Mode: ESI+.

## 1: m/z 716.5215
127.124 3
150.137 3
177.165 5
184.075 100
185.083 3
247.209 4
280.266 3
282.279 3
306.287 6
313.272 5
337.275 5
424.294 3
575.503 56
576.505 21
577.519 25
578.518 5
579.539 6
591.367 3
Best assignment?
The ion is C39H75NO8P+. A better scan would help confirm this. Estimated probability 0.96. Elutes at 9.6 min.
Peaks:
313.272: C19H37O3+
337.275: C21H37O3+
575.503: C37H67O4+
577.519: C37H69O4+

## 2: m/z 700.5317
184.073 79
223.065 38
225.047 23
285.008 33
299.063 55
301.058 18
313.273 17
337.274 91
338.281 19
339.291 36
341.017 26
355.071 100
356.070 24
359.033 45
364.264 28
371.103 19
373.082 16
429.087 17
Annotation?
No confident formula. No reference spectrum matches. Elutes at 9.6 min.

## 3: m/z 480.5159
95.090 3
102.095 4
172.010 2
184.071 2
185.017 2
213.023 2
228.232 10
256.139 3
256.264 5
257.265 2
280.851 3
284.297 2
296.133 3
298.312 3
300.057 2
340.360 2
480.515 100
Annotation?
Tentative composition C32H66NO+. A better scan would help confirm this. Elutes at 9.6 min.

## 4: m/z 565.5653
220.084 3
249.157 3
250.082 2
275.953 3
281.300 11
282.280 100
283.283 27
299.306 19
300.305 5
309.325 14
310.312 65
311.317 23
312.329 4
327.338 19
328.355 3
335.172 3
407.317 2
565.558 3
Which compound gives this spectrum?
[M+H]+ of C36H72N2O2; probably N-[2-(hexadecanoylamino)ethyl]octadecanamide, CCCCCCCCCCCCCCCCCC(=O)NCCNC(=O)CCCCCCCCCCCCCCC or a near isomer. Class: Fatty Acyls. A better scan would help confirm this. Estimated probability 0.74. Elutes at 9.2 min.
Structure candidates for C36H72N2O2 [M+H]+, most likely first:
N-[2-(hexadecanoylamino)ethyl]octadecanamide, CCCCCCCCCCCCCCCCCC(=O)NCCNC(=O)CCCCCCCCCCCCCCC: 74%
something else: 26%
Peaks:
282.280: C18H36NO+
299.306: C18H39N2O+
310.312: C20H40NO+
327.338: C20H43N2O+

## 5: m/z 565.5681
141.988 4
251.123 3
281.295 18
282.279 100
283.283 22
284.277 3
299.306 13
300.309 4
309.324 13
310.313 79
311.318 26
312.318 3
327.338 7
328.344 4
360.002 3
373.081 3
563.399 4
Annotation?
The ion is C36H73N2O2+. A better scan would help confirm this. Elutes at 9.8 min.

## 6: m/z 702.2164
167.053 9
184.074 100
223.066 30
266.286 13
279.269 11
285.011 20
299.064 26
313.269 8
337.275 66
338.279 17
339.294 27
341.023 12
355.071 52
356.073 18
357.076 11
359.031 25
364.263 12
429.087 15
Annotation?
Reads as siloxane background ion. A better scan would help confirm this. Estimated probability 0.91. Elutes at 9.6 min.

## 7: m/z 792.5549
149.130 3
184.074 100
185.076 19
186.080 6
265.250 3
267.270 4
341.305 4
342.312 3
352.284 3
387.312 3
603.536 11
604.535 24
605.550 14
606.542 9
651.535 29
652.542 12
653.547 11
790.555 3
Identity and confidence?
The ion is C45H79NO8P+. Elutes at 9.4 min.

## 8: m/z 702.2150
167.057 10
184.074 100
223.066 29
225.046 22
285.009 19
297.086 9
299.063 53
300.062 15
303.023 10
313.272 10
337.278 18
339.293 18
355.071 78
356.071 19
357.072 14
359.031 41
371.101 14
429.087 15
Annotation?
Reads as siloxane background ion. Estimated probability 0.95. Elutes at 9.5 min.

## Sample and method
Acquired on: maXis
Study design: Untargeted LC-MS/MS metabolomics of human breast milk samples from healthy donors, extracted with methanol-water and run in plates alongside solvent blanks. The deposit is a sample collection without an intervention or group comparison.
Method: positive ESI, C18 RP-UPLC, maXis Impact, methanol blank
Run type: blank
Tags: breast milk, GNPS, SEED CMI
Repository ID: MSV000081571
